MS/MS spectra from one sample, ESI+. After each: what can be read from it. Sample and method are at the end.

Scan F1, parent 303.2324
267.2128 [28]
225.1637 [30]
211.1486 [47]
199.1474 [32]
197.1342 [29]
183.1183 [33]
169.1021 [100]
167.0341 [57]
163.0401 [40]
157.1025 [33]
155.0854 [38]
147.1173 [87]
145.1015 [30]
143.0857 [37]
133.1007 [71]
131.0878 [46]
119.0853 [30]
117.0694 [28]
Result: The ion is C20H31O2+. (p = 1.00). RT 316 s.
Annotated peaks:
m/z 117.0694 C9H9+ (loss of C11H22O2)
m/z 119.0853 C9H11+ (loss of C11H20O2)
m/z 133.1007 C10H13+ (loss of C10H18O2)
m/z 143.0857 C11H11+ (loss of C9H20O2)
m/z 145.1015 C11H13+ (loss of C9H18O2)
m/z 147.1173 C11H15+ (loss of C9H16O2)
m/z 155.0854 C12H11+ (loss of C8H20O2)
m/z 157.1025 C12H13+ (loss of C8H18O2)
m/z 225.1637 C17H21+ (loss of C3H10O2)
m/z 267.2128 C20H27+ (loss of 2 H2O)

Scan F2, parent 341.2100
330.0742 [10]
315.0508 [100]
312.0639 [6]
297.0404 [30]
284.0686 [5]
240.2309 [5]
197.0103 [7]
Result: The ion is C20H30NaO3+. This ion alone may not settle the call. Much of the strong signal is not assigned to this ion. RT 341 s.

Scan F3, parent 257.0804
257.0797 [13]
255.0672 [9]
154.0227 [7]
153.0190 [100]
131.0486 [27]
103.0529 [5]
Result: [M+H]+ of C15H12O4; best candidate, uncertain: Pinocembrin, O=C1CC(c2ccccc2)Oc2cc(O)cc(O)c21. (p = 0.56). RT 344 s.
Annotated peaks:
m/z 131.0486 C9H7O+ (loss of C6H6O3)
m/z 153.0190 C7H5O4+ (loss of C8H8)
m/z 257.0797 precursor
Chance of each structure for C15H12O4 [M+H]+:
Pinocembrin, O=C1CC(c2ccccc2)Oc2cc(O)cc(O)c21: 56%
Pinocembrin chalcone, O=C(C=Cc1ccccc1)c1c(O)cc(O)cc1O: 14%
not listed: 30%

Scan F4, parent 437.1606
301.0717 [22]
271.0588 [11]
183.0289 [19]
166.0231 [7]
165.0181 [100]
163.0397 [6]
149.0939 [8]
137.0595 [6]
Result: Best ion formula, uncertain: C25H25O7+. (p = 0.73). RT 357 s.
Annotated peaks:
m/z 137.0595 C8H9O2+
m/z 163.0397 C9H7O3+
m/z 165.0181 C8H5O4+
m/z 183.0289 C8H7O5+
m/z 301.0717 C16H13O6+ (loss of C9H12O)

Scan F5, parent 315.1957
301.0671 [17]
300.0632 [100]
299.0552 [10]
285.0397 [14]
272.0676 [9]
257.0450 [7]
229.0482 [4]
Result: Best ion formula, uncertain: C20H27O3+. The call may need more than this one scan. Much of the strong signal is not assigned to this ion. RT 357 s.

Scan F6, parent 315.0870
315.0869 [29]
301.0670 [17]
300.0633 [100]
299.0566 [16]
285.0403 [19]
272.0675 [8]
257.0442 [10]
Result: Likely Jaranol, COc1cc(O)c2c(=O)c(OC)c(-c3ccc(O)cc3)oc2c1 or a close isomer (C17H14O6, [M+H]+). Class: Flavonoids. (p = 0.83). RT 360 s.
Annotated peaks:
m/z 257.0442 C14H9O5+ (loss of C3H6O)
m/z 285.0403 C15H9O6+ (loss of C2H6)
m/z 299.0566 C16H11O6+ (loss of CH4)
m/z 300.0633 C16H12O6+•
m/z 315.0869 precursor
Chance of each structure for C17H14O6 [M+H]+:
Jaranol, COc1cc(O)c2c(=O)c(OC)c(-c3ccc(O)cc3)oc2c1: 19%
7,4'-Dihydroxy-3,6-dimethoxyflavone, COc1cc2c(=O)c(OC)c(-c3ccc(O)cc3)oc2cc1O: 4%
Ermanin, COc1ccc(-c2oc3cc(O)cc(O)c3c(=O)c2OC)cc1: 4%
COc1cc2oc(-c3ccc(O)cc3)c(OC)c(=O)c2cc1O (in silico): 4%
not listed: 69%

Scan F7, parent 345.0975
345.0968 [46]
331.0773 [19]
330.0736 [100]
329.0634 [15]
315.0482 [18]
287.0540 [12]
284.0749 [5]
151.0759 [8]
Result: Best ion formula, uncertain: C18H17O7+. The call may need more than this one scan. (p = 0.64). RT 363 s.
Annotated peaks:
m/z 151.0759 C9H11O2+ (loss of C9H6O5)
m/z 330.0736 C17H14O7+•
m/z 345.0968 precursor

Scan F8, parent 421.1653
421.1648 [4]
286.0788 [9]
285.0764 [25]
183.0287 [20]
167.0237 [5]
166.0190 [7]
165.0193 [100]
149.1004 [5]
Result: Best ion formula, uncertain: C25H25O6+. (p = 0.85). RT 377 s.
Annotated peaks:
m/z 165.0193 C8H5O4+
m/z 183.0287 C8H7O5+
m/z 285.0764 C16H13O5+ (loss of C9H12O)
m/z 421.1648 precursor

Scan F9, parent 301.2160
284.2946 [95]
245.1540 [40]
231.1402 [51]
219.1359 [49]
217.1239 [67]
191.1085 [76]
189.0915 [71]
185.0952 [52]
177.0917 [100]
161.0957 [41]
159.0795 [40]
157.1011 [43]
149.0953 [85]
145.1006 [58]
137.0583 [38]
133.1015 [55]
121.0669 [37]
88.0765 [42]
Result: Best ion formula, uncertain: C20H29O2+. RT 385 s.

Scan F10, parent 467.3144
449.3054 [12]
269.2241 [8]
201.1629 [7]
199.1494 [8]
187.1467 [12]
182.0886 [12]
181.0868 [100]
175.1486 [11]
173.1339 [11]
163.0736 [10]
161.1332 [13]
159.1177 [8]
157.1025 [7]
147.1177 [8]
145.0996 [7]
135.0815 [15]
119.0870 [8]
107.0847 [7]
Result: Mass differences fit H2O to 449.3054. Fragments with one fitting formula: 173.1339 C13H17+, 161.1332 C12H17+, 159.1177 C12H15+, 157.1025 C12H13+, 147.1177 C11H15+, 135.0815 C9H11O+. Formula candidates: C28H44NaO4+ (score 0.16, explains 80%). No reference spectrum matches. RT 399 s.

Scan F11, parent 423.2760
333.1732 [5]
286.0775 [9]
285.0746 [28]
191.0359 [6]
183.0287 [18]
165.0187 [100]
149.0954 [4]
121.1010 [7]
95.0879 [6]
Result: Best ion formula, uncertain: C24H39O6+. (p = 0.72). RT 402 s.
Annotated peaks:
m/z 121.1010 C9H13+
m/z 165.0187 C8H5O4+
m/z 183.0287 C8H7O5+

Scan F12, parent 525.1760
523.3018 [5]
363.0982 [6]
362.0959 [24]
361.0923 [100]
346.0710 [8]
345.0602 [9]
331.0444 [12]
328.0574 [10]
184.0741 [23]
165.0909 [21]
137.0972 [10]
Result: Formula candidates: C28H29O10+ (score 0.87, explains 90%). Top candidate: [M+H]+ of C28H28O10. If C28H29O10+: main product ions: 361.0923 C18H17O8+, 345.0602 C17H13O8+, 331.0444 C16H11O8+, 165.0909 C10H13O2+, 137.0972 C9H13O+. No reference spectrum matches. RT 424 s.

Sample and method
Source given for the study: food metagenome
Instrument: maXis
Preparation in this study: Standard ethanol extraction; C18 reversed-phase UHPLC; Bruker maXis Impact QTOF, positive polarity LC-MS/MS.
Material: dried oregano
Method: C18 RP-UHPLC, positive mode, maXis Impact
Extract: ethanol
Data set: GFOP - Food - Plate20 fruit/veg
